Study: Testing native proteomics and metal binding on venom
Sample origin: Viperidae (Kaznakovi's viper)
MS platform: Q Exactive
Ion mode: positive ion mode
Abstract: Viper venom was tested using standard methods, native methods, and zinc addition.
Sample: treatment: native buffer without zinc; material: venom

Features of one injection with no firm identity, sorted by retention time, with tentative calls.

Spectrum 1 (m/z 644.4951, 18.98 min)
| 87.044 | 9 | [C4H7O2+];
| 89.060 | 100 | [C4H9O2+];
| 90.063 | 4 |;
| 130.086 | 2 |;
| 133.086 | 62 | [C6H13O3+];
| 134.089 | 3 |;
| 177.112 | 12 | [C8H17O4+];
| 221.138 | 2 |;
| 247.019 | 6 |;
| 459.280 | 5 | [C20H43O11+]
ID: Ion C32H70NO11+, likely [M+NH4]+ of C32H66O11; structure open. Confidence 0.89.
Ranked candidates for C32H66O11 [M+NH4]+: CCCCCCCCCCCCOCCOCCOCCOCCOCCOCCOCCOCCOCCOCCO 0.37; CC(C)CC(C)CC(CC(C)C)OCCOCCOCCOCCOCCOCCOCCOCCOCCOCCO 0.06; CCCCCCCCCCC(C)OCCOCCOCCOCCOCCOCCOCCOCCOCCOCCO (in silico) 0.04; something else 0.53

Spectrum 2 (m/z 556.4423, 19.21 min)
| 87.044 | 4 | [C4H7O2+];
| 89.060 | 100 | [C4H9O2+];
| 90.063 | 3 |;
| 133.086 | 66 | [C6H13O3+];
| 134.089 | 3 |;
| 177.112 | 15 | [C8H17O4+];
| 247.019 | 7 |;
| 262.993 | 3 |;
| 371.228 | 16 | [C16H35O9+];
| 372.231 | 3 |
ID: [M+NH4]+ of C28H58O9; probably Octaethylene glycol monododecyl ether, CCCCCCCCCCCCOCCOCCOCCOCCOCCOCCOCCOCCO or a near isomer. Likely class: Organooxygen compounds. Confidence 0.74.
Ranked candidates for C28H58O9 [M+NH4]+: Octaethylene glycol monododecyl ether, CCCCCCCCCCCCOCCOCCOCCOCCOCCOCCOCCOCCO 0.74; something else 0.26

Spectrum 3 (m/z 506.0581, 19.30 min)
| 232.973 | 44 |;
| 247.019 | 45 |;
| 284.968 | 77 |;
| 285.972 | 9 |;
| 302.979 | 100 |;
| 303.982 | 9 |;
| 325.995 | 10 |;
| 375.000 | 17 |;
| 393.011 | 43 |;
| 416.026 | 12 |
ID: Mass differences fit C6H12O6 to 325.995, C8H13NO5 to 302.979.

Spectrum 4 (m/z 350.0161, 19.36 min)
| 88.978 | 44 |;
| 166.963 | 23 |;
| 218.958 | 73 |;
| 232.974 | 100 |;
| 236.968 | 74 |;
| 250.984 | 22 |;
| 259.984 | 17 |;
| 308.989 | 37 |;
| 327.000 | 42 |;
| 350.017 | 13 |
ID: Likely inorganic or metal-containing ion. Confidence 0.80.

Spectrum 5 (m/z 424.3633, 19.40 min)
| 89.060 | 100 |;
| 133.086 | 72 |;
| 151.097 | 6 | [C6H15O4+];
| 177.112 | 11 |;
| 202.056 | 8 |;
| 239.149 | 69 | [C10H23O6+];
| 240.152 | 6 |;
| 247.019 | 62 |;
| 343.132 | 5 |;
| 365.194 | 8 |
ID: [M+NH4]+ of C22H46O6; probably Laureth-5, CCCCCCCCCCCCOCCOCCOCCOCCOCCO or a near isomer. Likely class: Organooxygen compounds. Confidence 0.75.
Ranked candidates for C22H46O6 [M+NH4]+: Laureth-5, CCCCCCCCCCCCOCCOCCOCCOCCOCCO 0.47; CCCCCCCCCCC(C)OCCOCCOCCOCCOCCO 0.17; CCCCCCCCCC(CC)OCCOCCOCCOCCOCCO 0.09; CCCCCCCC(CCCC)OCCOCCOCCOCCOCCO 0.04; something else 0.23

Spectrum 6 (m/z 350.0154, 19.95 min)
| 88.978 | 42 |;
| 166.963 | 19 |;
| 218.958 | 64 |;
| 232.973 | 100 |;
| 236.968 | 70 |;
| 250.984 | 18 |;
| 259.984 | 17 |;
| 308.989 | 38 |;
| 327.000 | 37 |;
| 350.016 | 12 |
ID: Likely inorganic or metal-containing ion. Confidence 0.80.

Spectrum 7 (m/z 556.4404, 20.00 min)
| 57.070 | 22 | [C4H9+];
| 71.086 | 21 | [C5H11+];
| 73.065 | 7 | [C4H9O+];
| 85.101 | 15 | [C6H13+];
| 87.044 | 6 | [C4H7O2+];
| 89.060 | 100 | [C4H9O2+];
| 133.086 | 52 | [C6H13O3+];
| 177.112 | 11 | [C8H17O4+];
| 247.019 | 30 |;
| 262.993 | 12 |
ID: [M+NH4]+ of C28H58O9; probably Octaethylene glycol monododecyl ether, CCCCCCCCCCCCOCCOCCOCCOCCOCCOCCOCCOCCO or a near isomer. Likely class: Organooxygen compounds. Confidence 0.72.
Ranked candidates for C28H58O9 [M+NH4]+: Octaethylene glycol monododecyl ether, CCCCCCCCCCCCOCCOCCOCCOCCOCCOCCOCCOCCO 0.72; something else 0.28

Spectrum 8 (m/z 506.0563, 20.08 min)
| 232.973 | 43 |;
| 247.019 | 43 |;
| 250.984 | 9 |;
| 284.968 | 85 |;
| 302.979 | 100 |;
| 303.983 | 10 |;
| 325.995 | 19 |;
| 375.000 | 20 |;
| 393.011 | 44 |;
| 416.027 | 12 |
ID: Mass differences fit C6H12O6 to 325.995, C8H13NO5 to 302.979.
